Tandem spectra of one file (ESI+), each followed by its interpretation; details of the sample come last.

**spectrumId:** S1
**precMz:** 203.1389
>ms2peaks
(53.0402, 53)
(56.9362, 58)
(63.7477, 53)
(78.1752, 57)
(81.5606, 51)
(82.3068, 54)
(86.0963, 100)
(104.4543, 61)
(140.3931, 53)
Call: Likely formula C9H18N2O3 ([M+H]+, ion C9H19N2O3+). Much of the strong signal is not assigned to this ion. Observed at 1049 s. Energy setting: 50.

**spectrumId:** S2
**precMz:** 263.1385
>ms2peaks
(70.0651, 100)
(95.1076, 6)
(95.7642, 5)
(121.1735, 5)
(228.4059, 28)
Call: Likely formula C14H18N2O3 ([M+H]+, ion C14H19N2O3+). A better scan would help confirm this. Observed at 1049 s. Energy setting: 50.
Chance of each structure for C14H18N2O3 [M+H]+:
  0.29 Prolylyphenylalanine, O=C(O)C(Cc1ccccc1)NC(=O)C1CCCN1
  0.71 none of these
Annotated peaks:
  70.0651 = C4H8N+

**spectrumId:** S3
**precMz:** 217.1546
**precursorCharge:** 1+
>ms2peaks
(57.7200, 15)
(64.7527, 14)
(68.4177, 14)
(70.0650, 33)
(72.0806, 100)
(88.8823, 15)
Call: Likely formula C10H20N2O3 ([M+H]+, ion C10H21N2O3+). Observed at 1049 s. Energy setting: 50.
Chance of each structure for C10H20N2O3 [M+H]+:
  0.10 6-(4-aminobutylamino)-6-oxohexanoic acid, NCCCCNC(=O)CCCCC(=O)O (in silico)
  0.09 Valylvaline, CC(C)C(N)C(=O)NC(C(=O)O)C(C)C
  0.81 none of these
Annotated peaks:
  72.0806 = C4H10N+
  70.0650 = C4H8N+

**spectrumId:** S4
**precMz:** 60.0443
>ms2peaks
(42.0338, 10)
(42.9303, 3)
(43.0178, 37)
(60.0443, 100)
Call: The ion is C2H6NO+. Observed at 1049 s. Energy setting: 50.
Annotated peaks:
  60.0443 = precursor
  43.0178 = C2H3O+ (loss of NH3)
  42.0338 = C2H4N+ (loss of H2O)

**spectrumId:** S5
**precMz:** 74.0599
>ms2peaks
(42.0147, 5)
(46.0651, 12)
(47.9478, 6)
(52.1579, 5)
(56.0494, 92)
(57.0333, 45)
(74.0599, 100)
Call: Likely formula C3H7NO ([M+H]+, ion C3H8NO+). Observed at 1049 s. Energy setting: 50.
Chance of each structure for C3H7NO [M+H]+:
  0.39 Aminoacetone, CC(=O)CN
  0.09 Propanamide, CCC(N)=O
  0.03 2-aminoprop-2-en-1-ol, C=C(N)CO
  0.49 none of these
Annotated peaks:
  74.0599 = precursor
  57.0333 = C3H5O+ (loss of NH3)
  56.0494 = C3H6N+ (loss of H2O)
  46.0651 = C2H8N+ (loss of CO)

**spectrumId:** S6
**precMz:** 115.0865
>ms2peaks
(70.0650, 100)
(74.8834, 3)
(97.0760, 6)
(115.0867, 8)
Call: The ion is C5H11N2O+. Class: Carboxylic acids and derivatives. Observed at 1050 s. Energy setting: 50.
Chance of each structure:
  0.30 Ornithine, NCCCC(N)C(=O)O as [M+H-H2O]+
  0.07 prolinamide, NC(=O)C1CCCN1 as [M+H]+
  0.04 3-aminopiperidin-2-one, NC1CCCNC1=O as [M+H]+
  0.59 none of these
Annotated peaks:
  115.0867 = precursor
  97.0760 = C5H9N2+ (loss of H2O)
  70.0650 = C4H8N+ (loss of CH3NO)

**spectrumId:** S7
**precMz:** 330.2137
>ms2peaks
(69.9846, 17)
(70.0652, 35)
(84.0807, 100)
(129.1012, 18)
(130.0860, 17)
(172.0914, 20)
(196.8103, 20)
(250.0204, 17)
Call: Likely formula C14H27N5O4 ([M+H]+, ion C14H28N5O4+). A better scan would help confirm this. Observed at 1050 s. Energy setting: 50.
Annotated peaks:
  130.0860 = C6H12NO2+
  84.0807 = C5H10N+
  70.0652 = C4H8N+

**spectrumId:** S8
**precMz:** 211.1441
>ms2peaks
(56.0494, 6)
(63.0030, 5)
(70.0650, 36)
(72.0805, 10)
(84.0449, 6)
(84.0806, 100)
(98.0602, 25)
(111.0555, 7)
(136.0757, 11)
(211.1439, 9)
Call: Likely formula C11H18N2O2 ([M+H]+, ion C11H19N2O2+). The spectrum may be mixed. Observed at 1050 s. Energy setting: 50.
Chance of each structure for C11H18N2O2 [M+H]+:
  0.16 Cyclo(proline-leucine), CC(C)CC1NC(=O)C2CCCN2C1=O
  0.10 CC(C)C1C(=O)N2CCCC2C(=O)N1C
  0.74 none of these
Annotated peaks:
  211.1439 = precursor
  136.0757 = C8H10NO+ (loss of C3H9NO)
  111.0555 = C5H7N2O+
  98.0602 = C5H8NO+
  84.0806 = C5H10N+
  84.0449 = C4H6NO+
  72.0805 = C4H10N+
  70.0650 = C4H8N+
  56.0494 = C3H6N+

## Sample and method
Mass spectrometer: Thermo Orbitrap Exploris 240
Run type: pooled QC
Sample metadata: material: Bacterial cells
Dataset: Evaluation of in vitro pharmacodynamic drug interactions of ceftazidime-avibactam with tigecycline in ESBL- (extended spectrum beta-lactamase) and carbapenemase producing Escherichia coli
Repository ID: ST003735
